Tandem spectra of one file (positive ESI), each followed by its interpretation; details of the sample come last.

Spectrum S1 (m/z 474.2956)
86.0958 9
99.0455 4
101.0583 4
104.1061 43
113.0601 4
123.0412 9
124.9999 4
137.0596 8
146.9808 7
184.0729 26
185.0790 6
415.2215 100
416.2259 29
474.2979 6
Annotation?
Probably LPC O-14:1, C22H46NO6P, as [M+Na]+. Estimated probability 0.75. Eluted at 6.3 min.
Peaks:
m/z 86.0958 C5H12N+
m/z 104.1061 C5H14NO+
m/z 113.0601 C6H9O2+
m/z 123.0412 C5H8NaO2+
m/z 137.0596 C8H9O2+
m/z 146.9808 C2H5NaO4P+
m/z 415.2215 C19H37NaO6P+ loss of C3H9N
m/z 474.2979 precursor

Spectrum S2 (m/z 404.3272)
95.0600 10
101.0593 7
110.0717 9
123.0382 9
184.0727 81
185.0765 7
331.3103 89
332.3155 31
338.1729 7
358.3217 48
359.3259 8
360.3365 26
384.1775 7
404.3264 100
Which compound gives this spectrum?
Losses from the precursor: CO2 to 360.3365, CH2O2 to 358.3217. By mass alone: 101.0593 C5H9O2+, 95.0600 C5H7N2+. Eluted at 6.3 min.

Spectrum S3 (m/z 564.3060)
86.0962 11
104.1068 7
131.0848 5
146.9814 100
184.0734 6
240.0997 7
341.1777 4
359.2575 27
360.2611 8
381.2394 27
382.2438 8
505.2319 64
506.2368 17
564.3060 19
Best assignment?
Probably LPC 20:5, C28H48NO7P, as [M+Na]+. Estimated probability 0.83. Eluted at 6.4 min.
Peaks:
m/z 86.0962 C5H12N+
m/z 104.1068 C5H14NO+
m/z 131.0848 C10H11+
m/z 146.9814 C2H5NaO4P+
m/z 359.2575 C23H35O3+
m/z 505.2319 C25H39NaO7P+ loss of C3H9N
m/z 564.3060 precursor

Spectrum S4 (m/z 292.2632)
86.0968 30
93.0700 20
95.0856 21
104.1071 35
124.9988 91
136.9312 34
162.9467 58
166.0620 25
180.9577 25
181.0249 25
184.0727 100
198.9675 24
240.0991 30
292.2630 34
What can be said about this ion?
By mass alone: 104.1071 C5H14NO+, 95.0856 C7H11+, 93.0700 C7H9+, 86.0968 C5H12N+. Eluted at 6.5 min.

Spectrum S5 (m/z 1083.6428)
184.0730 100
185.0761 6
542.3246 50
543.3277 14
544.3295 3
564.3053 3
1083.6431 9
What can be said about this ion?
Ion formula probably C56H97N2O14P2+. Estimated probability 0.86. Eluted at 6.5 min.

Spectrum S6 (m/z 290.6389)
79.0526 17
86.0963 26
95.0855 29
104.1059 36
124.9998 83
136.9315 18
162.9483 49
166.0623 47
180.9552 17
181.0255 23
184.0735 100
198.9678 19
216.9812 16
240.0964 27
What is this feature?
By mass alone: 86.0963 C5H12N+. Eluted at 6.5 min.

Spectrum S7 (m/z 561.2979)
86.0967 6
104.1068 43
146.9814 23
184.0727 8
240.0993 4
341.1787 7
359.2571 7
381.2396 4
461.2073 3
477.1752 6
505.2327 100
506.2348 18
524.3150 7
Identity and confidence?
Losses from the precursor: C4H8 to 505.2327. By mass alone: 104.1068 C5H14NO+, 86.0967 C5H12N+. Eluted at 6.5 min.

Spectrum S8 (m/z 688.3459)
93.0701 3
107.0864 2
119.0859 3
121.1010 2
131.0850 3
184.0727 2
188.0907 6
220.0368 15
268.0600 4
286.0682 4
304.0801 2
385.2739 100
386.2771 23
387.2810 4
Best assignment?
Ion formula probably C33H55NO12P+. Estimated probability 0.66. Eluted at 6.5 min.
Candidates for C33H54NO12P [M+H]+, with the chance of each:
CCC=CCC=CCC=CCC=CCC=CCC=CCCC(=O)OC(CO)COP(=O)(O)OCCNCC1(O)OCC(O)C(O)C1O, p=33%
CCC=CCC=CCC=CCC=CCC=CCC=CCCC(=O)OCC(O)COP(=O)(O)OCCNCC1(O)OCC(O)C(O)C1O, p=14%
not listed, p=53%
Peaks:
m/z 188.0907 C8H14NO4+
m/z 220.0368 C7H11NO5P+
m/z 385.2739 C25H37O3+

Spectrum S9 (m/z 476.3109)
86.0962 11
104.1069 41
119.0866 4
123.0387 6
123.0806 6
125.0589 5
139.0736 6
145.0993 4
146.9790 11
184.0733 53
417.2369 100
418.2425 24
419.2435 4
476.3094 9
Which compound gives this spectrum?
A weak lead: LPC O-14:0, C22H48NO6P, [M+Na]+. Estimated probability 0.70. Eluted at 6.6 min.
Peaks:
m/z 86.0962 C5H12N+
m/z 104.1069 C5H14NO+
m/z 123.0806 C8H11O+
m/z 125.0589 C7H9O2+
m/z 417.2369 C19H39NaO6P+ loss of C3H9N
m/z 476.3094 precursor

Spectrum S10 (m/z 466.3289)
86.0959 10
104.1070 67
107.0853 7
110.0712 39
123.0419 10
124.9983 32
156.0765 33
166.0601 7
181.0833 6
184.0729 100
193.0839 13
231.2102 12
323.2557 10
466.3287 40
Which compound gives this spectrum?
Probably LPC O-15:1, C23H48NO6P, as [M+H]+. Estimated probability 0.76. Eluted at 6.6 min.
Peaks:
m/z 86.0959 C5H12N+
m/z 104.1070 C5H14NO+
m/z 107.0853 C8H11+
m/z 231.2102 C17H27+
m/z 466.3287 precursor

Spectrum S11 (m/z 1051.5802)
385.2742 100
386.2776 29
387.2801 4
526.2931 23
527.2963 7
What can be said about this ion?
Ion formula probably C54H89N2O14P2+. Estimated probability 0.82. Eluted at 6.7 min.

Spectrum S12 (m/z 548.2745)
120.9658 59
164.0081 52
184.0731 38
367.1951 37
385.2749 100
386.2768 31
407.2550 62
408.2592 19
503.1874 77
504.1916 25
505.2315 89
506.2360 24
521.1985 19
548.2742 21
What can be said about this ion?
Ion formula C27H44NNaO7P+; adduct and structure open. Eluted at 6.7 min.

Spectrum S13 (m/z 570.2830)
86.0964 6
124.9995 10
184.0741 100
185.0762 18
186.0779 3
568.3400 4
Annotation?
Ion formula probably C28H45NO9P+. Eluted at 6.7 min.

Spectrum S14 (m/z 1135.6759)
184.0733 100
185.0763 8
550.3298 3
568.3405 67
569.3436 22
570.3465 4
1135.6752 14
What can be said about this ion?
Ion formula probably C60H101N2O14P2+. Estimated probability 0.62. Eluted at 6.8 min.

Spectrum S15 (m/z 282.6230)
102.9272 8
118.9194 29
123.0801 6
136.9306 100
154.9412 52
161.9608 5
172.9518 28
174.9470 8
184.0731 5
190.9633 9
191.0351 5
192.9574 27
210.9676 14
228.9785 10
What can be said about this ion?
Likely inorganic or metal-containing ion. Estimated probability 0.80. Eluted at 6.8 min.

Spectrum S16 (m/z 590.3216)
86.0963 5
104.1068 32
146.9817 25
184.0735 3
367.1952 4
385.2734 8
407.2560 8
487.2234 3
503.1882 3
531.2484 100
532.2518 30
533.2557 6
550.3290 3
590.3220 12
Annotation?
A weak lead: LPC 22:6, C30H50NO7P, [M+Na]+. Estimated probability 0.63. Eluted at 6.8 min.
Peaks:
m/z 86.0963 C5H12N+
m/z 104.1068 C5H14NO+
m/z 146.9817 C2H5NaO4P+
m/z 385.2734 C25H37O3+
m/z 531.2484 C27H41NaO7P+ loss of C3H9N
m/z 590.3220 precursor

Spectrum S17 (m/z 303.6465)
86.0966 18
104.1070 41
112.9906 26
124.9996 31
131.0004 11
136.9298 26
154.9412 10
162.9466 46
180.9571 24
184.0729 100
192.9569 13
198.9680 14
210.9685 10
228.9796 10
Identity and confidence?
By mass alone: 86.0966 C5H12N+. Eluted at 6.8 min.

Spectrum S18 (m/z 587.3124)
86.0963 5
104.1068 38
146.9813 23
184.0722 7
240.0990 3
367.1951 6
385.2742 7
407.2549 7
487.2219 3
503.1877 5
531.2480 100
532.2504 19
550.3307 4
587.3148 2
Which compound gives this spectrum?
Losses from the precursor: C4H8 to 531.2480. By mass alone: 104.1068 C5H14NO+, 86.0963 C5H12N+. Eluted at 6.8 min.

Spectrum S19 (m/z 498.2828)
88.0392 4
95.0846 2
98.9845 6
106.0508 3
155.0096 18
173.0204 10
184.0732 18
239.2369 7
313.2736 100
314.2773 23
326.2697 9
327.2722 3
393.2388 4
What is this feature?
Probably LPS 16:0, C22H44NO9P, as [M+H]+. Estimated probability 0.75. Eluted at 6.9 min.
Peaks:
m/z 88.0392 C3H6NO2+
m/z 98.9845 H4O4P+
m/z 155.0096 C3H8O5P+
m/z 173.0204 C3H10O6P+
m/z 239.2369 C16H31O+
m/z 313.2736 C19H37O3+

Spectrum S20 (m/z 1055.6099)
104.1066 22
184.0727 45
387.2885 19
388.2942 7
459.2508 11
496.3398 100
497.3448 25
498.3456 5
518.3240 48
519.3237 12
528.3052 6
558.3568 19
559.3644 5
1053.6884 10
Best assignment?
A weak lead: LPE 22:5, C27H46NO7P, [2M+H]+. This ion alone may not settle the call. Estimated probability 0.57. Eluted at 7.0 min.
Peaks:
m/z 104.1066 C5H14NO+

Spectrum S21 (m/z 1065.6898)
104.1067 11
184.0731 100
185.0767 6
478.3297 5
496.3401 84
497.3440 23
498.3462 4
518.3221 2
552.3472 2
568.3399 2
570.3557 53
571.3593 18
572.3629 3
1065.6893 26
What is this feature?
A weak lead: LPC 18:1, C26H52NO7P, [2M+Na]+. This ion alone may not settle the call. Estimated probability 0.64. Eluted at 7.0 min.
Peaks:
m/z 104.1067 C5H14NO+
m/z 1065.6893 precursor

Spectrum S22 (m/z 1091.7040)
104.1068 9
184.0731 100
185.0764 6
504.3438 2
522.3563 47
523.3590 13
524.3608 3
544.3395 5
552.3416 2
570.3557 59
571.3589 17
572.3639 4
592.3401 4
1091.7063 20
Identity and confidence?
Ion formula C56H105N2O14P2+; adduct and structure open. This ion alone may not settle the call. Some main peaks are unassigned, so the spectrum may be mixed. Eluted at 7.1 min.

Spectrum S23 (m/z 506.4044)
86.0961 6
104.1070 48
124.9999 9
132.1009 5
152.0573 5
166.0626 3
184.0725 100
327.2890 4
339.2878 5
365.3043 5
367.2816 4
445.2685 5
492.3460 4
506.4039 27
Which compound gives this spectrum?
By mass alone: 104.1070 C5H14NO+, 86.0961 C5H12N+. Eluted at 7.3 min.

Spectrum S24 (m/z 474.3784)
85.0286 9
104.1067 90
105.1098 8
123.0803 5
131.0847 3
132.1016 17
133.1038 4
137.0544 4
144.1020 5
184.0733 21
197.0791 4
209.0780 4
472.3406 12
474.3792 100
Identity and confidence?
Tentative formulas, best first: C26H52NO6+, score 0.55. If C26H52NO6+: fragment formulas: 123.0803 C8H11O+, 85.0286 C4H5O2+. Eluted at 7.3 min.

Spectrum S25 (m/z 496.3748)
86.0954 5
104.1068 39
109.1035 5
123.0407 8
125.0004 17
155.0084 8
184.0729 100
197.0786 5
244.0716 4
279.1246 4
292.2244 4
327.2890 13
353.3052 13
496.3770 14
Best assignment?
A weak lead: LPC O-17:0, C25H54NO6P, [M+H]+. Estimated probability 0.56. Eluted at 7.5 min.
Peaks:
m/z 86.0954 C5H12N+
m/z 104.1068 C5H14NO+
m/z 125.0004 C2H6O4P+
m/z 327.2890 C20H39O3+
m/z 353.3052 C22H41O3+
m/z 496.3770 precursor

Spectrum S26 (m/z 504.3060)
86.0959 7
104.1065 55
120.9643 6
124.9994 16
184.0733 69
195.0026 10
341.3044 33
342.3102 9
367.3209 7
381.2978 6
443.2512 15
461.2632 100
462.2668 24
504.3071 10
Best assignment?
Probably LPE 18:0, C23H48NO7P, as [M+Na]+. Estimated probability 0.82. Eluted at 7.6 min.
Peaks:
m/z 86.0959 C5H12N+
m/z 104.1065 C5H14NO+
m/z 195.0026 C3H9NaO6P+
m/z 341.3044 C21H41O3+
m/z 381.2978 C21H42NaO4+
m/z 443.2512 C21H41NaO6P+ loss of C2H7NO
m/z 461.2632 C21H43NaO7P+ loss of C2H5N
m/z 504.3071 precursor

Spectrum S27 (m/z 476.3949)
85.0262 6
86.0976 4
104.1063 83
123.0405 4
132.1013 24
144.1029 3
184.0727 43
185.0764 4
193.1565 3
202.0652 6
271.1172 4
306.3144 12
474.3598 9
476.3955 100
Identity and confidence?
By mass alone: 132.1013 C6H14NO2+, 104.1063 C5H14NO+. Eluted at 7.6 min.

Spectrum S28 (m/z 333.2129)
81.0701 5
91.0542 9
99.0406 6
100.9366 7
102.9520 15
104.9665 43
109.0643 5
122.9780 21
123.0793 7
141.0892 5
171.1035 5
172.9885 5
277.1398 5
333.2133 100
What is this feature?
By mass alone: 109.0643 C7H9O+, 91.0542 C7H7+, 81.0701 C6H9+. Eluted at 7.8 min.

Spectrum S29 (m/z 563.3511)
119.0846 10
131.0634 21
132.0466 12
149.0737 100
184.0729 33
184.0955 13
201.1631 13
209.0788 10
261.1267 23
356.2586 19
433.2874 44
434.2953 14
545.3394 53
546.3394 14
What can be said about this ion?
Losses from the precursor: H2O to 545.3394. By mass alone: 119.0846 C9H11+. Eluted at 7.8 min.

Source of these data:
Study organism: Homo sapiens
MS platform: maXis
Sample metadata: method: C18 RP-UHPLC, positive polarity, Bruker maXis Impact; material: anchovies; extract: ethanol
Dataset: CIAO C18-LC-MS/MS Positive Polarity
